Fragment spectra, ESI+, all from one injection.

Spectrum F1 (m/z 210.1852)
81.0704   27 "C6H9+ (loss of C7H15NO)" | 83.0861   7 "C6H11+ (loss of C7H13NO)" | 95.0859   100 "C7H11+ (loss of C6H13NO)" | 100.0397   6 | 107.0858   4 | 109.1015   33 "C8H13+ (loss of C5H11NO)" | 146.0600   5 | 147.1167   4 "C11H15+ (loss of C2H9NO)" | 151.1481   12 "C11H19+ (loss of C2H5NO)" | 168.1746   24 "C11H22N+ (loss of C2H2O)" | 182.1540   5 "C11H20NO+ (loss of C2H4)" | 192.1380   4 | 193.1223   9 | 210.1850   37 "precursor".
Ion C13H24NO+, likely [M+H]+ of C13H23NO; structure open. Elutes at 570 s.
Chance of each structure for C13H23NO [M+H]+: N-[(2E,4E)-undeca-2,4-dienyl]acetamide, CCCCCCC=CC=CCNC(C)=O, p=0.47; other, p=0.53

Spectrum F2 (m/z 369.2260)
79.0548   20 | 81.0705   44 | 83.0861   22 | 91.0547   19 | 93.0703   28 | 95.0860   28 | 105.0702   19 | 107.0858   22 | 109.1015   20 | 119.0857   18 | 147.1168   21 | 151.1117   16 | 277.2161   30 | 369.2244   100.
Small ions: 151.1117 C10H15O+, 147.1168 C11H15+, 119.0857 C9H11+, 109.1015 C8H13+, 107.0858 C8H11+, 105.0702 C8H9+, 95.0860 C7H11+, 93.0703 C7H9+, 91.0547 C7H7+, 83.0861 C6H11+, 81.0705 C6H9+, 79.0548 C6H7+. Candidate ion formulas, none certain: C20H33O6+ (96% of fragment height). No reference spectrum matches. Elutes at 570 s.

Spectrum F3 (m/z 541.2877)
70.0659   8 "C4H8N+" | 84.0450   7 "C4H6NO+" | 93.0704   12 "C7H9+" | 107.0859   27 "C8H11+" | 116.0709   21 "C5H10NO2+" | 119.0857   7 "C9H11+" | 161.1325   8 "C12H17+" | 189.1274   7 "C13H17O+" | 227.1026   26 "C10H15N2O4+" | 379.2454   8 | 450.2612   6 "C26H37NNaO4+ (loss of C2H5NO3)" | 480.2720   100 "C27H39NNaO5+ (loss of CH3NO2)" | 497.2980   10 "C27H42N2NaO5+ (loss of CO2)" | 541.2900   96 "precursor".
[M+Na]+ of C28H42N2O7; a weak lead is COC1CCC=C(C)C(=O)Nc2ccc(O)c(c2)CC(C)CC(OC)C(O)C(C)C=C(C)C1OC(N)=O or something close to it. Elutes at 564 s.

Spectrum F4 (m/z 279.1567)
81.0705   8 "C6H9+ (loss of C8H15NaO4)" | 83.0133   19 "C4H3O2+ (loss of C10H21NaO2)" | 83.0861   15 "C6H11+ (loss of C8H13NaO4)" | 93.0703   8 "C7H9+ (loss of C7H15NaO4)" | 95.0860   8 "C7H11+ (loss of C7H13NaO4)" | 97.0288   8 "C5H5O2+ (loss of C9H19NaO2)" | 97.0652   10 "C6H9O+ (loss of C8H15NaO3)" | 111.0807   7 "C7H11O+ (loss of C7H13NaO3)" | 125.0599   12 "C7H9O2+ (loss of C7H15NaO2)" | 141.0546   25 "C7H9O3+ (loss of C7H15NaO)" | 153.0547   9 "C8H9O3+ (loss of C6H15NaO)" | 169.0859   68 "C9H13O3+ (loss of C5H11NaO)" | 197.0808   100 | 218.1515   14.
Ion C14H24NaO4+, likely [M+Na]+ of C14H24O4; structure open. This scan alone may not settle the call. Elutes at 570 s.

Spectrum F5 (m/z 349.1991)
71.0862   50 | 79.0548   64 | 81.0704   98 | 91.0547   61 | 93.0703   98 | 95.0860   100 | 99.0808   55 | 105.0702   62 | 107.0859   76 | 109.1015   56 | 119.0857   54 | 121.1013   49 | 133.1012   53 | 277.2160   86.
Small ions: 133.1012 C10H13+, 121.1013 C9H13+, 119.0857 C9H11+, 109.1015 C8H13+, 107.0859 C8H11+, 105.0702 C8H9+, 99.0808 C6H11O+, 95.0860 C7H11+, 93.0703 C7H9+, 91.0547 C7H7+, 81.0704 C6H9+, 79.0548 C6H7+. No confident formula. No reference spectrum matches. Elutes at 571 s.

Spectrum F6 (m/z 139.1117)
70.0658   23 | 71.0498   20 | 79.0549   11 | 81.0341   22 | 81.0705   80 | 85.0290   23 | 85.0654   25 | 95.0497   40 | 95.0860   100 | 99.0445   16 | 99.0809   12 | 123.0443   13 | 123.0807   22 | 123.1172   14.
Losses from the precursor: C5H8 to 71.0498. Small ions: 123.1172 C9H15+, 123.0807 C8H11O+, 99.0809 C6H11O+, 95.0860 C7H11+, 95.0497 C6H7O+, 85.0654 C5H9O+. No confident formula. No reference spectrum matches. Elutes at 562 s.

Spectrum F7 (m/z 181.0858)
79.0548   37 "C6H7+ (loss of C4H6O3)" | 81.0705   46 "C6H9+ (loss of C4H4O3)" | 83.0497   19 "C5H7O+ (loss of C5H6O2)" | 85.0653   17 "C5H9O+ (loss of C5H4O2)" | 95.0496   20 "C6H7O+ (loss of C4H6O2)" | 95.0860   28 "C7H11+ (loss of C3H2O3)" | 107.0495   52 "C7H7O+ (loss of C3H6O2)" | 109.0651   19 "C7H9O+ (loss of C3H4O2)" | 123.1169   23 | 124.0520   69 "C7H8O2+•" | 137.0597   16 "C8H9O2+ (loss of C2H4O)" | 151.0390   100 "C8H7O3+ (loss of C2H6)" | 155.0704   32 "C8H11O3+ (loss of C2H2)" | 168.0764   57.
Ion C10H13O3+, likely [M+H]+ of C10H12O3; structure open. Elutes at 565 s.

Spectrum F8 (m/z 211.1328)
81.0705   66 "C6H9+ (loss of C6H10O3)" | 95.0860   58 "C7H11+ (loss of C5H8O3)" | 99.0445   49 "C5H7O2+ (loss of C7H12O)" | 105.0703   48 "C8H9+ (loss of C4H10O3)" | 107.0859   61 "C8H11+ (loss of C4H8O3)" | 109.1015   28 "C8H13+ (loss of C4H6O3)" | 119.0857   46 "C9H11+ (loss of C3H8O3)" | 121.1014   53 "C9H13+ (loss of C3H6O3)" | 123.0807   28 "C8H11O+ (loss of C4H8O2)" | 123.1170   70 "C9H15+ (loss of C3H4O3)" | 133.1013   36 "C10H13+ (loss of C2H6O3)" | 147.1168   100 "C11H15+ (loss of CH2O2 + H2O)" | 165.1274   69 "C11H17O+ (loss of CH2O2)" | 194.1258   28.
Composition C12H19O3+; not identified further. Elutes at 569 s.

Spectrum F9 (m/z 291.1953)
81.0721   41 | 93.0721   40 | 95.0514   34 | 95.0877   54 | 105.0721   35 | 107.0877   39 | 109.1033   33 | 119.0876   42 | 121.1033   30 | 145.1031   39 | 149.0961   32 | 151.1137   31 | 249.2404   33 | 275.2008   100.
Composition C18H27O3+; not identified further. This scan alone may not settle the call. Some main peaks are unassigned, so the spectrum may be mixed. Elutes at 575 s.

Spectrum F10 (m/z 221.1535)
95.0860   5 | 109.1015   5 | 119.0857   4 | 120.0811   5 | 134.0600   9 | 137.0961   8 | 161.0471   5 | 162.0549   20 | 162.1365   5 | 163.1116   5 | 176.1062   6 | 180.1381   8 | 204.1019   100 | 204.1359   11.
Ion formula probably C14H21O2+. Some main peaks are unassigned, so the spectrum may be mixed. Elutes at 574 s.

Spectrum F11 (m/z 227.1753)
81.0705   41 "C6H9+ (loss of C6H14N2O2)" | 83.0861   44 "C6H11+ (loss of C6H12N2O2)" | 86.0970   32 "C5H12N+ (loss of C7H11NO2)" | 95.0860   47 "C7H11+ (loss of C5H12N2O2)" | 99.0808   30 "C6H11O+ (loss of C6H12N2O)" | 109.1015   97 "C8H13+ (loss of C4H10N2O2)" | 141.1274   100 "C9H17O+ (loss of C3H6N2O)" | 159.0917   59 | 169.1222   57 "C10H17O2+ (loss of C2H6N2)" | 170.0600   30 | 184.1602   42 | 187.0871   37 | 187.1887   53 | 201.1024   29.
Ion C12H23N2O2+, likely [M+H]+ of C12H22N2O2; structure open. This scan alone may not settle the call. Elutes at 561 s.
Chance of each structure for C12H22N2O2 [M+H]+: 1,4-diazacyclotetradecane-2,3-dione, O=C1NCCCCCCCCCCNC1=O, p=0.07; CCCCCC=CCCCNC(=O)C(N)=O (in silico), p=0.04; other, p=0.89

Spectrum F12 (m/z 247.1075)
91.0547   33 "C7H7+ (loss of C6H8N2O3)" | 93.0703   56 "C7H9+ (loss of C6H6N2O3)" | 95.0496   48 "C6H7O+ (loss of C7H8N2O2)" | 95.0859   32 "C7H11+ (loss of C6H4N2O3)" | 105.0702   39 "C8H9+ (loss of C5H6N2O3)" | 107.0858   73 "C8H11+ (loss of C5H4N2O3)" | 113.0600   89 "C6H9O2+ (loss of C7H6N2O)" | 119.0857   48 "C9H11+ (loss of C4H4N2O3)" | 133.1012   35 "C10H13+ (loss of C3H2N2O3)" | 135.0804   78 "C9H11O+ (loss of C4H4N2O2)" | 141.0546   100 "C7H9O3+ (loss of C6H6N2)" | 175.1117   38 "C12H15O+ (loss of CN2O2)" | 203.1429   35 | 231.1375   35.
Ion C13H15N2O3+, likely [M+H]+ of C13H14N2O3; structure open. This scan alone may not settle the call. Elutes at 573 s.

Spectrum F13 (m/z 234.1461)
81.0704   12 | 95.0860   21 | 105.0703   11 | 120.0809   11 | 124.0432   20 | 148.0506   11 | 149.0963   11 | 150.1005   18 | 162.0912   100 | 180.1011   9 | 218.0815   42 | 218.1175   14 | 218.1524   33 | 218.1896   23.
Composition C12H21NNaO2+; not identified further. This ion alone may not settle the call. Elutes at 565 s.

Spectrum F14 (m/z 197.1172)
81.0704   47 "C6H9+ (loss of C5H8O3)" | 93.0704   23 "C7H9+ (loss of C4H8O3)" | 95.0860   32 "C7H11+ (loss of C4H6O3)" | 109.1015   24 "C8H13+ (loss of C3H4O3)" | 112.0760   21 | 123.0442   21 "C7H7O2+ (loss of C4H10O)" | 123.1170   48 "C9H15+ (loss of C2H2O3)" | 124.1203   48 | 133.1012   23 "C10H13+ (loss of CH2O2 + H2O)" | 151.1117   46 "C10H15O+ (loss of CH2O2)" | 151.1481   26 | 152.1515   45 | 179.1066   100 "C11H15O2+ (loss of H2O)" | 197.1171   24 "precursor".
Ion C11H17O3+, likely [M+H]+ of C11H16O3; structure open. Elutes at 575 s.

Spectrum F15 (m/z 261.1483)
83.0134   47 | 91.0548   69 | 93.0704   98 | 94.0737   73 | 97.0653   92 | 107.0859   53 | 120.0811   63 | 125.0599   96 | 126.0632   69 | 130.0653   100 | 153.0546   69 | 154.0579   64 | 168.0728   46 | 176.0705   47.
Small ions: 153.0546 C8H9O3+, 125.0599 C7H9O2+, 107.0859 C8H11+, 97.0653 C6H9O+, 93.0704 C7H9+, 91.0548 C7H7+, 83.0134 C4H3O2+. No confident formula. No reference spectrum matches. Elutes at 567 s.

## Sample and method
Organism or sample type: Streptomyces scabies
Instrument: Q Exactive
Study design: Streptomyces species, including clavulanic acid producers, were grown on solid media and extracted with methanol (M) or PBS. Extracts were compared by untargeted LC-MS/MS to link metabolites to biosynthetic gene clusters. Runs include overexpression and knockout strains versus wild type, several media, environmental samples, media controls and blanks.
Medium: OBA
Extract: methanol
Genotype: knockout
Dataset: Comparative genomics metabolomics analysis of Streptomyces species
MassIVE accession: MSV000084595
